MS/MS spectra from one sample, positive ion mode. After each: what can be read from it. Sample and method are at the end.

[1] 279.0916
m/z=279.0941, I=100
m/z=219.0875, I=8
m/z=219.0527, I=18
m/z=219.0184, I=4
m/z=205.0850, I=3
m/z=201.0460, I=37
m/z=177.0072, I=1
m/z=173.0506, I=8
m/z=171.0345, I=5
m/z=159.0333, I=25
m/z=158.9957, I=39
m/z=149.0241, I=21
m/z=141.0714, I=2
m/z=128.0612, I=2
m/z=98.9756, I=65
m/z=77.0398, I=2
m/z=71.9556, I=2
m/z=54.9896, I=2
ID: Likely metal adduct ion. (p = 0.56). Observed at 474 s.

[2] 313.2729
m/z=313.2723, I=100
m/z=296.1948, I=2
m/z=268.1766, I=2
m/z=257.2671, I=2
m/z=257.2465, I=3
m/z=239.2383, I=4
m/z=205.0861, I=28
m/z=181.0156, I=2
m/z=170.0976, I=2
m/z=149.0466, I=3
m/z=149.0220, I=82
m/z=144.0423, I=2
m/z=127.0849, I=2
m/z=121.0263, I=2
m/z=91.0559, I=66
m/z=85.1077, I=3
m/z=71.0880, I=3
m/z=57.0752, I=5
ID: Ion formula C19H37O3+; adduct and structure open. Possibly formed in the source. Observed at 474 s.

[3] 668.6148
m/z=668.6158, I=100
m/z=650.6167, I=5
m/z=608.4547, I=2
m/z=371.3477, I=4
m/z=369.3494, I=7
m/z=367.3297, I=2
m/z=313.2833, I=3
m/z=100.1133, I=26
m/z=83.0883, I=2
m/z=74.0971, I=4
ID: Ion formula probably C41H82NO5+. A better scan would help confirm this. Observed at 474 s.

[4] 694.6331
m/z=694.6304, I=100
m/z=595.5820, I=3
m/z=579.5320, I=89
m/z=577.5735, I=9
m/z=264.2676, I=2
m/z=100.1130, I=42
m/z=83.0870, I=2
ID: Ion formula probably C43H84NO5+. (p = 0.70). Observed at 475 s.

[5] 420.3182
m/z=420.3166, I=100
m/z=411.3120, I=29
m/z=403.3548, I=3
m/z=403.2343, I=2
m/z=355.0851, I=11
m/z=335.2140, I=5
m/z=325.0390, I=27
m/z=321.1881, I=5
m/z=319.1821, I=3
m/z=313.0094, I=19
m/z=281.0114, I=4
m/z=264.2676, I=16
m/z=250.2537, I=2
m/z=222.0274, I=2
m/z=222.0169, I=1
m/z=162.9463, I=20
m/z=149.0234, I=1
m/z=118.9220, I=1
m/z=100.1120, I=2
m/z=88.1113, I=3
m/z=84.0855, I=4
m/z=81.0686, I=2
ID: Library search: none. Formula: undetermined. By mass alone: 100.1120 C6H14N+, 88.1113 C5H14N+. Observed at 479 s.

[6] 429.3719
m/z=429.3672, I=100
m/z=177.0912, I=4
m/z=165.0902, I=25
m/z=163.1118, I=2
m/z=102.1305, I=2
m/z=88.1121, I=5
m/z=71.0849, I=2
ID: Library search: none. Formula: undetermined. By mass alone: 88.1121 C5H14N+, 71.0849 C5H11+. Observed at 479 s.

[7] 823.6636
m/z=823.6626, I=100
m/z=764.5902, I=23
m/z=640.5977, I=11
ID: [M+Na]+ of SM 41:1;O2, C46H93N2O6P. (p = 0.95). Observed at 480 s.

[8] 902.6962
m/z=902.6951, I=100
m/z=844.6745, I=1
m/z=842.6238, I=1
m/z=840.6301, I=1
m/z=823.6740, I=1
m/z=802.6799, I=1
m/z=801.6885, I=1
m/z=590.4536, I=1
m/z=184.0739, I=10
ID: Ion formula probably C54H97NO7P+. (p = 0.59). Observed at 481 s.

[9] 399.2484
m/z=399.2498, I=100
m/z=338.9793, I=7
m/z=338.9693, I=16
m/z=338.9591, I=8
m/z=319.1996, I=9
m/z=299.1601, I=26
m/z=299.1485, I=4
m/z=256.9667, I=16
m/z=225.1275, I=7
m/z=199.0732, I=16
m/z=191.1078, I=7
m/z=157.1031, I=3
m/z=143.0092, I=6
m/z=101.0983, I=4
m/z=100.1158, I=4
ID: [M+H]+ of C18H39O7P; probably Tri(butoxyethyl)phosphate, CCCCOCCOP(=O)(OCCOCCCC)OCCOCCCC or a near isomer. Observed at 481 s.

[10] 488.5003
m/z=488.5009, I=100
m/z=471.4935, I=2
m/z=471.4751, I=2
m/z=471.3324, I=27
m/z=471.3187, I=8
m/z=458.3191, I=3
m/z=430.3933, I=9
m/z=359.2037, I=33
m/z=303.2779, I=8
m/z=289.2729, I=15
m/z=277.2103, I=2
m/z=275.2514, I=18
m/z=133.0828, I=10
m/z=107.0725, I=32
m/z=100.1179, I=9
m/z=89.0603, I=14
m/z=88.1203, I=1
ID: Ion formula probably C30H66NO3+. Observed at 481 s.

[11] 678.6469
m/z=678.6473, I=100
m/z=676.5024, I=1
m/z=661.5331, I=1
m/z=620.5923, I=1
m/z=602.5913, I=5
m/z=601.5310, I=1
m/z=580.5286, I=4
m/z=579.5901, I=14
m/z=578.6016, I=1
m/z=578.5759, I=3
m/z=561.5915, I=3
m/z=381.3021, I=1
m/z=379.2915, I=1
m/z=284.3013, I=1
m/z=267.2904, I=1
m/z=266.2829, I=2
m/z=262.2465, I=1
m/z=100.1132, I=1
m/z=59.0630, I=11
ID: Likely inorganic or metal-containing ion. A better scan would help confirm this. (p = 0.78). Observed at 482 s.

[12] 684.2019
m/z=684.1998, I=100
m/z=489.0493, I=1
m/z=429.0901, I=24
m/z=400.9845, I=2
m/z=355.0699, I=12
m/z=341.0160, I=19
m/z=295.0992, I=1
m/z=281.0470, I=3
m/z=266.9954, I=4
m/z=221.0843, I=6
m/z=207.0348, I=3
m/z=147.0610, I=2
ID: Likely siloxane background ion. (p = 0.95). Observed at 482 s.

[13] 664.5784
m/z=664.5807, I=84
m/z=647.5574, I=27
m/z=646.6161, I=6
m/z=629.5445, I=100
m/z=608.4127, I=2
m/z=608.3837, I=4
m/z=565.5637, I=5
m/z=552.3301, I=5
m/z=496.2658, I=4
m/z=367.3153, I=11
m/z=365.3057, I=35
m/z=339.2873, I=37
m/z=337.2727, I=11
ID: Ion formula probably C41H76NO5+. The selected precursor is its M+2 isotope peak. Observed at 484 s.

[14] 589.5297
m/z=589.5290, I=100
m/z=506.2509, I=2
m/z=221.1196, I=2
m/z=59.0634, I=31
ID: Ion formula C37H69N2O3+; adduct and structure open. This ion alone may not settle the call. Observed at 487 s.

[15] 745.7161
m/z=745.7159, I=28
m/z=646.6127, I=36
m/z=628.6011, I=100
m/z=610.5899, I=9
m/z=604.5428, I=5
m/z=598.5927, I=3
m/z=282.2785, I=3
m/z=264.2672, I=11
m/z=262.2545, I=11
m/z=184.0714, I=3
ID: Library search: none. Formula candidates: C48H93N2O3+ (70% of fragment height). Observed at 487 s.

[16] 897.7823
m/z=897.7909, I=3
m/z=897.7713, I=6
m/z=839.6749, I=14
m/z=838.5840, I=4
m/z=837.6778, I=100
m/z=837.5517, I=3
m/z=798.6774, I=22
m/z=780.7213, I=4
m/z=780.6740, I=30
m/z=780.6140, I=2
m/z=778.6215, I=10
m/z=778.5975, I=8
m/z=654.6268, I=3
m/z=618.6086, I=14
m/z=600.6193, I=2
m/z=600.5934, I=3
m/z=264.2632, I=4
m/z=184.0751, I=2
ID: Ion formula probably C53H105N2O8+. Observed at 488 s.

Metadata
Organism or sample type: Homo sapiens
Treatment: peak exercise
Clinical group: healthy control
Method: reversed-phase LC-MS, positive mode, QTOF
Material: plasma
Study: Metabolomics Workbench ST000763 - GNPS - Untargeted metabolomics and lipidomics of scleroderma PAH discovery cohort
